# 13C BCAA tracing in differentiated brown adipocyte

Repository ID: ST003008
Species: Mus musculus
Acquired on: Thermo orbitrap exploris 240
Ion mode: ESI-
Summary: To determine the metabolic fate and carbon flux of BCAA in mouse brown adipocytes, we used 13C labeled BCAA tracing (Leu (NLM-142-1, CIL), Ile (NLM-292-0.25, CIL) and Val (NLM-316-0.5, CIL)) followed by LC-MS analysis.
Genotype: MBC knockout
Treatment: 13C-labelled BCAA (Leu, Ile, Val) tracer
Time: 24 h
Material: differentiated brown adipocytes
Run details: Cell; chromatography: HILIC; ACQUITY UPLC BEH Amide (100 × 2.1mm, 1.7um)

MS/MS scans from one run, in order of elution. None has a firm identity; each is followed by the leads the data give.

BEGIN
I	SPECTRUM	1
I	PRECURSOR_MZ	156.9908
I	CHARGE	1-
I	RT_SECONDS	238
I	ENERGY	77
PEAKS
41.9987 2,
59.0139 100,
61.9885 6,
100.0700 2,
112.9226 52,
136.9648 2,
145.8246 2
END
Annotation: Mass differences fit H3PO4 to 59.0139. By mass alone: 59.0139 C2H3O2-. The spectrum may be mixed.

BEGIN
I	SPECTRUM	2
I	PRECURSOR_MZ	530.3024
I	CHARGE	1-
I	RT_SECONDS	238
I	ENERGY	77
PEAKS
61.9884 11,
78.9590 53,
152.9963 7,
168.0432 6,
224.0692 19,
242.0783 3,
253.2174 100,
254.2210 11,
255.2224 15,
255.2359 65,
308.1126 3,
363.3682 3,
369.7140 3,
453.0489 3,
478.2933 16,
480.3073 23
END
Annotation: Composition C24H50ClNO7P-; not identified further. This scan alone may not settle the call. Estimated probability 0.97.
Annotated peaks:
  253.2174 C16H29O2-

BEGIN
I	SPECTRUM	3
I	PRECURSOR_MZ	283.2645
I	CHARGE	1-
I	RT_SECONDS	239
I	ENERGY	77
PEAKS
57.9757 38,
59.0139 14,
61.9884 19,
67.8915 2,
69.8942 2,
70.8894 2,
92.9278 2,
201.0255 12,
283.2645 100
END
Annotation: Ion formula probably C18H35O2-.

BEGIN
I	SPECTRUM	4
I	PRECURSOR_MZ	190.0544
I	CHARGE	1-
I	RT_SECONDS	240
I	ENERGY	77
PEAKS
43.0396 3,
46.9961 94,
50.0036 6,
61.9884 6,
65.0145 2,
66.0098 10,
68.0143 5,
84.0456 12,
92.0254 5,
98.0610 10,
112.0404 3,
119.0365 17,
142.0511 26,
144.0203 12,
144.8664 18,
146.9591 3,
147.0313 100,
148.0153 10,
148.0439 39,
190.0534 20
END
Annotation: Composition C7H12NO3S-; not identified further. Estimated probability 1.00.
Annotated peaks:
  46.9961 CH3S-
  50.0036 C3N-
  68.0143 C3H2NO-
  84.0456 C4H6NO-
  98.0610 C5H8NO- (loss of C2H4O2S)
  142.0511 C6H8NO3- (loss of CH4S)
  148.0439 C5H10NO2S- (loss of C2H2O)
  190.0534 precursor

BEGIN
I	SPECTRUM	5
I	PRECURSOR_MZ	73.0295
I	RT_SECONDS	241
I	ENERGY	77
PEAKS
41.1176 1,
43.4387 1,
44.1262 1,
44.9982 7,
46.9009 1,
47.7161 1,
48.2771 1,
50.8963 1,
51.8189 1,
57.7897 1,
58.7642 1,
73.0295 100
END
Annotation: Composition C3H5O2-; not identified further.

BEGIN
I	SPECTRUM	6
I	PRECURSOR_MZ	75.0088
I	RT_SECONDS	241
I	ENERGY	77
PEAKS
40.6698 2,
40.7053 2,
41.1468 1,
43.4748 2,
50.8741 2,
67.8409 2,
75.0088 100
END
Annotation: Composition C2H3O3-; not identified further. This scan alone may not settle the call.

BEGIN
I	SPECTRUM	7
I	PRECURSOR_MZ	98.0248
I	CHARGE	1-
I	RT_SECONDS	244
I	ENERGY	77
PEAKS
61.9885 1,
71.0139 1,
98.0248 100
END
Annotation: Composition C4H4NO2-; not identified further.

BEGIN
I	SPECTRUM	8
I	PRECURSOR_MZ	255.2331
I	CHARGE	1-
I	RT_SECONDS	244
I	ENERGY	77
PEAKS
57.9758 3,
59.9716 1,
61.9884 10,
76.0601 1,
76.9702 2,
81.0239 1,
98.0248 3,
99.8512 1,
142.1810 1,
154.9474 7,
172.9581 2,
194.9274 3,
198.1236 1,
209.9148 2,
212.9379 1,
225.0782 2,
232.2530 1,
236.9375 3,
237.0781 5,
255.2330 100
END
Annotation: Ion formula probably C16H31O2-. May be an in-source fragment.

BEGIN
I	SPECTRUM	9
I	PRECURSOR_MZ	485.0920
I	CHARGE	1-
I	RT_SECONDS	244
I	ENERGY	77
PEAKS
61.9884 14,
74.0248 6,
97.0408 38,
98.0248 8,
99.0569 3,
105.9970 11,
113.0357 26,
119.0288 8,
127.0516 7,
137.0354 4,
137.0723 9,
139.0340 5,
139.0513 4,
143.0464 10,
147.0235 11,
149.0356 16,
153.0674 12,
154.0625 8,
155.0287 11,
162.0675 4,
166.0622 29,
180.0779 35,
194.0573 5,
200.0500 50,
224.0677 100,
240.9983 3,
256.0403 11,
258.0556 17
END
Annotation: Reads as magnesium adduct ion (MgC17H22N4O9Cl-). Estimated probability 0.55.

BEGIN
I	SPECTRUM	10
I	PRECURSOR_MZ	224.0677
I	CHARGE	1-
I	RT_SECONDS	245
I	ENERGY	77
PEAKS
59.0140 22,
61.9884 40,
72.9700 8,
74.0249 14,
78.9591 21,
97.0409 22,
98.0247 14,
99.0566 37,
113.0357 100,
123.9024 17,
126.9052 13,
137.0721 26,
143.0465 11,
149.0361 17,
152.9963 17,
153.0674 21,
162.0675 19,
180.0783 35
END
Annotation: Composition C9H10N3O4-; not identified further. This scan alone may not settle the call. Estimated probability 0.98.
Annotated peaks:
  59.0140 C2H3O2-
  74.0249 C2H4NO2-
  97.0409 C4H5N2O-
  98.0247 C4H4NO2-
  99.0566 C4H7N2O-
  113.0357 C4H5N2O2-
  137.0721 C7H9N2O- (loss of C2HNO3)
  143.0465 C5H7N2O3- (loss of C4H3NO)
  149.0361 C7H5N2O2- (loss of C2H5NO2)
  153.0674 C7H9N2O2- (loss of C2HNO2)
  162.0675 C8H8N3O- (loss of CH2O3)
  180.0783 C8H10N3O2- (loss of CO2)

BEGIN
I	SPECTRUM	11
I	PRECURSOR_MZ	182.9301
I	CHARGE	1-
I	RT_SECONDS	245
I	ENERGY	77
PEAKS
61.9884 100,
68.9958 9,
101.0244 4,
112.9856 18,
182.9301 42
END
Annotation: Likely inorganic or metal-containing ion. Estimated probability 0.80.

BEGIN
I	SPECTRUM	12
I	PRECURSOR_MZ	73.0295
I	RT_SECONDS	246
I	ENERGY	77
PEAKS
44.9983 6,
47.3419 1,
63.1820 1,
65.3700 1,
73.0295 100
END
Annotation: Composition C3H5O2-; not identified further. This scan alone may not settle the call. Estimated probability 0.98.
Annotated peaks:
  44.9983 CHO2- (loss of C2H4)
  73.0295 precursor
Candidates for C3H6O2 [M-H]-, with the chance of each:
  0.11 propionate, CCC(=O)O
  0.06 Hydroxyacetone, CC(=O)CO
  0.03 Methyl acetate, COC(C)=O
  0.80 none of these

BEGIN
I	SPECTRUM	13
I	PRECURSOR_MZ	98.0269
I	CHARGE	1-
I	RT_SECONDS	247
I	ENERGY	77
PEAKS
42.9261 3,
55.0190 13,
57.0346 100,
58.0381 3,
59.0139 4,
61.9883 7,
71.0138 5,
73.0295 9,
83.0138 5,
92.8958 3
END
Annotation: No confident match or formula.

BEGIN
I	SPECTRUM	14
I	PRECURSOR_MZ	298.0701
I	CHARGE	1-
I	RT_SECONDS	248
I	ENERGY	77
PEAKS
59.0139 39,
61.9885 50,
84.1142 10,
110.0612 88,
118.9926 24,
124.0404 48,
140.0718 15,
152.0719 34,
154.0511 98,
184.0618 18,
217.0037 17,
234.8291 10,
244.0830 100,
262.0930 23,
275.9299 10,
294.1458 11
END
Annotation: Mass differences fit HCl to 262.0930. By mass alone: 154.0511 C7H8NO3-, 152.0719 C8H10NO2-, 140.0718 C7H10NO2-, 124.0404 C6H6NO2-, 110.0612 C6H8NO-, 59.0139 C2H3O2-. Candidate ion formulas, none certain: C10H17ClNO7-, score 0.41.

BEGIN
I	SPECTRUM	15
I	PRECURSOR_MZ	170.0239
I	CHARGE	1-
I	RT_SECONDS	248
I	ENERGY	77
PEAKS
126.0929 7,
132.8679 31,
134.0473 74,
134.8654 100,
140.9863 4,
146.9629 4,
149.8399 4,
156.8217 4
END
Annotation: Ion C5H5ClN5-, likely [M+Cl]- of C5H5N5; structure open. Some main peaks are unassigned, so the spectrum may be mixed.

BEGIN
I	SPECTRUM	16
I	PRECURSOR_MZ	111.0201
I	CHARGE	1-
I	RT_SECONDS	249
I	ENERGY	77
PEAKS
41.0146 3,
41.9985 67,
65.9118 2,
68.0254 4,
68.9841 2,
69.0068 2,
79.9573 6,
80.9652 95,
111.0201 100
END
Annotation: Ion C4H3N2O2-, likely [M-H]- of C4H4N2O2; structure open.

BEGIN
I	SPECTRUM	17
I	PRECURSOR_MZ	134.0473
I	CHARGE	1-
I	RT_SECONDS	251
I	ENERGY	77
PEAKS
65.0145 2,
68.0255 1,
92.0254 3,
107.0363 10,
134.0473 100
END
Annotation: Likely Adenine, Nc1nc[nH]c2ncnc1-2 or a close isomer (C5H5N5, [M-H]-). Estimated probability 0.75.
Annotated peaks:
  65.0145 C3HN2- (loss of C2H3N3)
  92.0254 C4H2N3- (loss of CH2N2)
  107.0363 C4H3N4- (loss of HCN)
  134.0473 precursor
Candidates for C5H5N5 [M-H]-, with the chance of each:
  0.47 Adenine, Nc1nc[nH]c2ncnc1-2
  0.53 none of these

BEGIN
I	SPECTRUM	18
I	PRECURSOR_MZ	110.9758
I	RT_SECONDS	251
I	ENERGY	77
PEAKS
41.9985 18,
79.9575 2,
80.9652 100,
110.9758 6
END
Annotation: Likely Hydroxymethanesulfonic acid, O=S(=O)(O)CO (CH4O4S, [M-H]-). Class: Organic sulfonic acids and derivatives. Estimated probability 0.78.
Annotated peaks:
  80.9652 HO3S- (loss of CH2O)
  110.9758 precursor
Candidates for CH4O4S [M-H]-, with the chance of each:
  0.78 Hydroxymethanesulfonic acid, O=S(=O)(O)CO
  0.22 none of these

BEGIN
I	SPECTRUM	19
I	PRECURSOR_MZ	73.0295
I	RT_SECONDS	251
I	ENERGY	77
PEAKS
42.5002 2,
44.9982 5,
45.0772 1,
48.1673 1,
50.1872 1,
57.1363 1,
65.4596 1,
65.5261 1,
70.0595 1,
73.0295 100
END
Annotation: Composition C3H5O2-; not identified further.
